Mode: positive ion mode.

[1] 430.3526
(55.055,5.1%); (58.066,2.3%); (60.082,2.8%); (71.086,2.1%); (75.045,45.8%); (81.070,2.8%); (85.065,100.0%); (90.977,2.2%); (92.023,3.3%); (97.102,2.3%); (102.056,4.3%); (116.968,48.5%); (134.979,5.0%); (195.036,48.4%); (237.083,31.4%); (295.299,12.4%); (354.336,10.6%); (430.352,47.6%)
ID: Fragments with one fitting formula: 85.065 C5H9O+, 75.045 C3H7O2+. Retention time: 9.1 min.

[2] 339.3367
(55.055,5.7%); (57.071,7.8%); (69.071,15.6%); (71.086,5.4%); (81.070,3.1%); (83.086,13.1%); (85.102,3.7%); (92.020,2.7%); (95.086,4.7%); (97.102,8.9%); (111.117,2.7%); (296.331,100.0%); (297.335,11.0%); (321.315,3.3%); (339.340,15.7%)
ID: Precursor loses HNCO to 296.331. The ion is C21H43N2O+. Retention time: 9.0 min.

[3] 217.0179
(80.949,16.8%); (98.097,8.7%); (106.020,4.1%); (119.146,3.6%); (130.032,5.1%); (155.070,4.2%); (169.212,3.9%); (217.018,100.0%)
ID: Reads as inorganic or metal-containing ion. This scan alone may not settle the call. (p = 0.78). Retention time: 9.1 min.

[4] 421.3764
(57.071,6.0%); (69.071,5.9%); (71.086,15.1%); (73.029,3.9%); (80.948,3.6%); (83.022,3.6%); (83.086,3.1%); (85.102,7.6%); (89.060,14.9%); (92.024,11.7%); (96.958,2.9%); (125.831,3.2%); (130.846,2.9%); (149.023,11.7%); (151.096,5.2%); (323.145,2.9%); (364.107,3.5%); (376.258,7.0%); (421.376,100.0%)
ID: Fragments with one fitting formula: 89.060 C4H9O2+, 85.102 C6H13+, 73.029 C3H5O2+, 71.086 C5H11+, 69.071 C5H9+. Possible markers: 89.060 (polyethylene glycol unit). Retention time: 9.1 min.

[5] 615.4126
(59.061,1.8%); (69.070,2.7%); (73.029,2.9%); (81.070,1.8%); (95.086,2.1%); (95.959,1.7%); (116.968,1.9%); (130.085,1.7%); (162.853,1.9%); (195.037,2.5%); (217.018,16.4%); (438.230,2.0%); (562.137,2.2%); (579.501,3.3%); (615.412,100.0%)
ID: The ion is C37H56N2NaO4+. This ion alone may not settle the call. Retention time: 9.1 min.

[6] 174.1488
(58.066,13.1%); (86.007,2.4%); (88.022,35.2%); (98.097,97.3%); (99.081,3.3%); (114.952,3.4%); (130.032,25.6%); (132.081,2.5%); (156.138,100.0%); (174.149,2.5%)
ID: Precursor loses H2O to 156.138. Fragments: 156.138 C9H18NO+, 98.097 C6H12N+. The ion is C9H20NO2+. (p = 1.00). Retention time: 9.0 min.
Possible structures for C9H21NO3 [M+H-H2O]+ (probability): Triisopropanolamine, CC(O)CN(CC(C)O)CC(C)O (0.30); not listed (0.70)

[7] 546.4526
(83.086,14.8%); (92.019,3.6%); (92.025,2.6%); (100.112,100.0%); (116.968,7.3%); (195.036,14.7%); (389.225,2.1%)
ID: Fragments with one fitting formula: 100.112 C6H14N+, 83.086 C6H11+. Candidate ion formulas, none certain: C34H60NO4+ (48% of fragment height). Retention time: 9.0 min.

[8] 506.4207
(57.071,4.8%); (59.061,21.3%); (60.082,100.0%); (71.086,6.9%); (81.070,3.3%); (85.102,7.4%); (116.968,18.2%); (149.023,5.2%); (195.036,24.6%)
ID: Best ion formula, uncertain: C31H56NO4+. The call may need more than this one scan. (p = 0.67). Retention time: 9.0 min.

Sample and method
Sample origin: Homo sapiens
Acquired on: Q-Exactive MS
Study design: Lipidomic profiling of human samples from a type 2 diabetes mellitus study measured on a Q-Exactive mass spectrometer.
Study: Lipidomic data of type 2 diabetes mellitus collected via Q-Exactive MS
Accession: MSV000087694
